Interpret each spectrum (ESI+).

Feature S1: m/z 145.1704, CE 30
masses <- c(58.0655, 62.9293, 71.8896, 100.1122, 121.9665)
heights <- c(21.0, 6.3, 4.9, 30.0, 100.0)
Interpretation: Ion C8H21N2+, likely [M+H]+ of C8H20N2; structure open. Some main peaks are unassigned, so the spectrum may be mixed. The spectrum may be mixed. RT 12.3 min.

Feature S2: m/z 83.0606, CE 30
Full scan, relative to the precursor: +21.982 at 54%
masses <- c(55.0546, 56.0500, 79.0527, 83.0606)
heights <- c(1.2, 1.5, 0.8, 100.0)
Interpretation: Ion C4H7N2+, likely [M+H]+ of C4H6N2; structure open. RT 12.3 min.

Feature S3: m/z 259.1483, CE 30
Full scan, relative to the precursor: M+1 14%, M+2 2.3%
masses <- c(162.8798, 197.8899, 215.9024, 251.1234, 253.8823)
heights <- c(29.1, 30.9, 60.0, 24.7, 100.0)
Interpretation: Reads as inorganic or metal-containing ion. This scan alone may not settle the call. RT 12.3 min.

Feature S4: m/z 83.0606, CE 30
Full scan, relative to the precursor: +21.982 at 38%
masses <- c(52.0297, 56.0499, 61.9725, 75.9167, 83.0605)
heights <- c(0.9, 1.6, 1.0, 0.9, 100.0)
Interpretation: Ion C4H7N2+, likely [M+H]+ of C4H6N2; structure open. RT 12.3 min.

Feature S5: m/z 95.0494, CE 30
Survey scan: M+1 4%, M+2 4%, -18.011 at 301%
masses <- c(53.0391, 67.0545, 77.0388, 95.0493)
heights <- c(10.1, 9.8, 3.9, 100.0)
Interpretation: Ion C6H7O+, likely [M+H]+ of C6H6O; structure open. RT 12.2 min.
Candidates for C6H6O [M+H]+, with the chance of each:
Phenol, Oc1ccccc1, p=0.43
other, p=0.57
Assigned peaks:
95.0493 C6H7O+ precursor
77.0388 C6H5+ (loss of H2O)
67.0545 C5H7+ (loss of CO)
53.0391 C4H5+ (loss of C2H2O)

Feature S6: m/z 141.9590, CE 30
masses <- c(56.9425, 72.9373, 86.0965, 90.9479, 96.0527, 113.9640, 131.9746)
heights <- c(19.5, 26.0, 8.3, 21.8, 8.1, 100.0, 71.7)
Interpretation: Reads as inorganic or metal-containing ion. RT 12.3 min.

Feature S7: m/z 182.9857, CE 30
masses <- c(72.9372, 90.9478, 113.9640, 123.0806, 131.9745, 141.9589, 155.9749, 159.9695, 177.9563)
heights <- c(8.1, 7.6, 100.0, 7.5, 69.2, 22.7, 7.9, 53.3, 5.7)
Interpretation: Reads as inorganic or metal-containing ion. RT 12.2 min.

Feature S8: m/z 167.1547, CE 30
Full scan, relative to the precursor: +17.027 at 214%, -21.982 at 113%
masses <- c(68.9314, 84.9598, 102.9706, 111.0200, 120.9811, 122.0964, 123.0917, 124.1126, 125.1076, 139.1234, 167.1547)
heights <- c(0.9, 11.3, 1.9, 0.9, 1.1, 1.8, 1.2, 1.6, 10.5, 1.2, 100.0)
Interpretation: Composition C10H19N2+; not identified further. RT 12.3 min.
Assigned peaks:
167.1547 C10H19N2+ precursor
139.1234 C8H15N2+ (loss of C2H4)
125.1076 C7H13N2+ (loss of C3H6)
124.1126 C8H14N+ (loss of C2H5N)
123.0917 C7H11N2+ (loss of C3H8)
122.0964 C8H12N+ (loss of C2H7N)

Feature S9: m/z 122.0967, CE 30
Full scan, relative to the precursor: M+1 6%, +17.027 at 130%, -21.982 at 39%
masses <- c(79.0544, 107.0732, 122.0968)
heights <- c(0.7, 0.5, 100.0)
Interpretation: Ion C8H12N+, likely [M+H]+ of C8H11N; structure open. This scan alone may not settle the call. RT 12.3 min.
Candidates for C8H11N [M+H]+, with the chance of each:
2,4,6-Trimethylpyridine, Cc1cc(C)nc(C)c1, p=0.24
2,4-Dimethylaniline, Cc1ccc(N)c(C)c1, p=0.06
other, p=0.70
Assigned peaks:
122.0968 C8H12N+ precursor
107.0732 C7H9N+•
79.0544 C6H7+ (loss of C2H5N)

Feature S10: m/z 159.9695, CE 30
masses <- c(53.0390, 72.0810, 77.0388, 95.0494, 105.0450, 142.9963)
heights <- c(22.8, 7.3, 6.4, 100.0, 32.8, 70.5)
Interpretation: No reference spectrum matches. Formula: undetermined. The spectrum may be mixed. RT 12.3 min.

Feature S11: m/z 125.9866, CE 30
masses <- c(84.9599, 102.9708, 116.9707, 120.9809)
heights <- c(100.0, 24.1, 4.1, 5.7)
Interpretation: Probably not a sample metabolite as such: calcium adduct ion, CaC3H4NO2+. RT 12.3 min.

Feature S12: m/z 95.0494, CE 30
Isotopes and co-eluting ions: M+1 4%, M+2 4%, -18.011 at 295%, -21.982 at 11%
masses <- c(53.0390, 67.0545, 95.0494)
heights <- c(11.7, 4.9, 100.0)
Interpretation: Ion C6H7O+, likely [M+H]+ of C6H6O; structure open. RT 12.3 min.
Candidates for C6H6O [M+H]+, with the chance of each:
Phenol, Oc1ccccc1, p=0.41
bicyclo[2.2.0]hex-5-en-2-one, O=C1CC2C=CC12, p=0.04
other, p=0.55
Assigned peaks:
95.0494 C6H7O+ precursor
67.0545 C5H7+ (loss of CO)
53.0390 C4H5+ (loss of C2H2O)

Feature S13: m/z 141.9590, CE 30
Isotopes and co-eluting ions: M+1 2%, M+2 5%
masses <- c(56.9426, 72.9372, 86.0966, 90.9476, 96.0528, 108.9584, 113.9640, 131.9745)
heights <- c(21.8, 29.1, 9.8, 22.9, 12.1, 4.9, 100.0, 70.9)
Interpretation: Reads as inorganic or metal-containing ion. RT 12.3 min.

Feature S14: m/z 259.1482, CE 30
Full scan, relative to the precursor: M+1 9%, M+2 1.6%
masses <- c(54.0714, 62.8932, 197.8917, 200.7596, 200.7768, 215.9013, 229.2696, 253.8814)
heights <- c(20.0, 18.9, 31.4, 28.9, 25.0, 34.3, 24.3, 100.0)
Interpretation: Reads as inorganic or metal-containing ion. This scan alone may not settle the call. RT 12.3 min.

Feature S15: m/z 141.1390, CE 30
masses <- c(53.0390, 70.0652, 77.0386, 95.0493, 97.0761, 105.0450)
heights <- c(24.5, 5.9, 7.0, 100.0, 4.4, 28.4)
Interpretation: Ion C8H17N2+, likely [M+H]+ of C8H16N2; structure open. Some main peaks are unassigned, so the spectrum may be mixed. The spectrum may be mixed. RT 12.3 min.

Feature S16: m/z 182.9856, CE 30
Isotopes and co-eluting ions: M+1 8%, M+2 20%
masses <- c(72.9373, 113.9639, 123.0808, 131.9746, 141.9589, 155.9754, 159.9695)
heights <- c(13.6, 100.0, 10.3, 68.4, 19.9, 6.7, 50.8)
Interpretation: Reads as inorganic or metal-containing ion. RT 12.3 min.

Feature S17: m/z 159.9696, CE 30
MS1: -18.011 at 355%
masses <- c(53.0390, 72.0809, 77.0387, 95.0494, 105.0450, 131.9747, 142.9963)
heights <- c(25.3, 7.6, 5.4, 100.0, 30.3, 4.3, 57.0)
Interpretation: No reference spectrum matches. Formula: undetermined. RT 12.2 min.

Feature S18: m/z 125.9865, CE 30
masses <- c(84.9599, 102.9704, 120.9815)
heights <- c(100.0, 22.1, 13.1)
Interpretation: Probably not a sample metabolite as such: calcium adduct ion, CaC3H4NO2+. RT 12.3 min.

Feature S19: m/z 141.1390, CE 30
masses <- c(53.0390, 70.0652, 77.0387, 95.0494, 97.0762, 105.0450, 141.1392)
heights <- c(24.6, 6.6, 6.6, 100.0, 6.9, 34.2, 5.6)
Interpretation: Ion C8H17N2+, likely [M+H]+ of C8H16N2; structure open. Some main peaks are unassigned, so the spectrum may be mixed. The spectrum may be mixed. RT 12.3 min.

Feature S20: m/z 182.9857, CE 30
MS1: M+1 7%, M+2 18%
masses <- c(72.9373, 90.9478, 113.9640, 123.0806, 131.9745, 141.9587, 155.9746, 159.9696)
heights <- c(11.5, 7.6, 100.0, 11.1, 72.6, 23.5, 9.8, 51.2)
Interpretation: Reads as inorganic or metal-containing ion. RT 12.3 min.

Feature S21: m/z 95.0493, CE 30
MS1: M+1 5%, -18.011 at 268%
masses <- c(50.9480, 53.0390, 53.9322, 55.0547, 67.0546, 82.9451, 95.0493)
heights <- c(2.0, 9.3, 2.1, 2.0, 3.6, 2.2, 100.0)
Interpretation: Ion C6H7O+, likely [M+H]+ of C6H6O; structure open. RT 12.3 min.
Candidates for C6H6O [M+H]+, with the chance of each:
Phenol, Oc1ccccc1, p=0.23
bicyclo[2.2.0]hex-5-en-2-one, O=C1CC2C=CC12, p=0.07
hex-3-en-5-yn-2-one, C#CC=CC(C)=O, p=0.03
other, p=0.67
Assigned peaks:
95.0493 C6H7O+ precursor
67.0546 C5H7+ (loss of CO)
53.0390 C4H5+ (loss of C2H2O)

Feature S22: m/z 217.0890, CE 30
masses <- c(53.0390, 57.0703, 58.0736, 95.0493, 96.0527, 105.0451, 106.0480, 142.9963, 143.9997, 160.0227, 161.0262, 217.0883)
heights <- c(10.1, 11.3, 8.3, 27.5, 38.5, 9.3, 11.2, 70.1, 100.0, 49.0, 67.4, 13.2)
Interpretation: Probably not a sample metabolite as such: magnesium adduct ion, MgC4H16N3O4Na+. RT 12.2 min.

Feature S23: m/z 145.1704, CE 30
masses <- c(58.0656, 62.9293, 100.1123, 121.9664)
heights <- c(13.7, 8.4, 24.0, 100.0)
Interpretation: Tentative composition C8H21N2+. Some main peaks are unassigned, so the spectrum may be mixed. The spectrum may be mixed. RT 12.3 min.

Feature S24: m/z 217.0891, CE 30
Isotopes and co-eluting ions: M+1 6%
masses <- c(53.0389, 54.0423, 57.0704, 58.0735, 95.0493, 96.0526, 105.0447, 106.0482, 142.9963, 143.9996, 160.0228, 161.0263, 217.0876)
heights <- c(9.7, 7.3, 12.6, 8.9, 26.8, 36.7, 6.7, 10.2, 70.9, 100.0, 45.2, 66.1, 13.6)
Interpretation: Probably not a sample metabolite as such: magnesium adduct ion, MgC4H16N3O4Na+. RT 12.3 min.

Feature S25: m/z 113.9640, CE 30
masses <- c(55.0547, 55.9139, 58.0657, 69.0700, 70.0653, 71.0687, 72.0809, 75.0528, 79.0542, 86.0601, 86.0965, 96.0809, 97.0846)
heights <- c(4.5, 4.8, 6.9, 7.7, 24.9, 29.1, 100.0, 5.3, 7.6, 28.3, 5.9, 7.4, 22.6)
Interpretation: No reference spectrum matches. Formula: undetermined. The spectrum may be mixed. RT 12.3 min.

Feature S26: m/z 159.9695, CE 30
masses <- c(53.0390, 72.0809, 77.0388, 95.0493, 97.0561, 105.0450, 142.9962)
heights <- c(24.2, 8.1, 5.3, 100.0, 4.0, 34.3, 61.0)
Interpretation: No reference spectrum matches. Formula: undetermined. The spectrum may be mixed. RT 12.3 min.

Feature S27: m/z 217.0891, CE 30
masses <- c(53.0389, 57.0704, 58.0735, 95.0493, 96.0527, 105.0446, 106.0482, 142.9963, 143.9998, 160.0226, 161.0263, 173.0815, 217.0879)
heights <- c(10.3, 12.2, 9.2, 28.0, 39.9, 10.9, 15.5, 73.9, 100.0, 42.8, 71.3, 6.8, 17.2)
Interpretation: Probably not a sample metabolite as such: magnesium adduct ion, MgC4H16N3O4Na+. RT 12.4 min.

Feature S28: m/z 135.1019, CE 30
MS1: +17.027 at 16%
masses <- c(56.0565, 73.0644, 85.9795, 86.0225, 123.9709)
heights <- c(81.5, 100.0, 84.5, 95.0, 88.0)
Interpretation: Ion C6H15O3+, likely [M+H]+ of C6H14O3; structure open. Some main peaks are unassigned, so the spectrum may be mixed. RT 12.4 min.

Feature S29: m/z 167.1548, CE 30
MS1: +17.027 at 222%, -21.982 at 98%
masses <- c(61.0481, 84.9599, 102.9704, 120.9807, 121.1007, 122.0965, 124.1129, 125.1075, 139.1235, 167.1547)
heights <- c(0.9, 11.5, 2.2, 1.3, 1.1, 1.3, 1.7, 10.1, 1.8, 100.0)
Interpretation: Composition C10H19N2+; not identified further. RT 12.3 min.

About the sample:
Instrument: Thermo Q Exactive Plus Orbitrap
Sample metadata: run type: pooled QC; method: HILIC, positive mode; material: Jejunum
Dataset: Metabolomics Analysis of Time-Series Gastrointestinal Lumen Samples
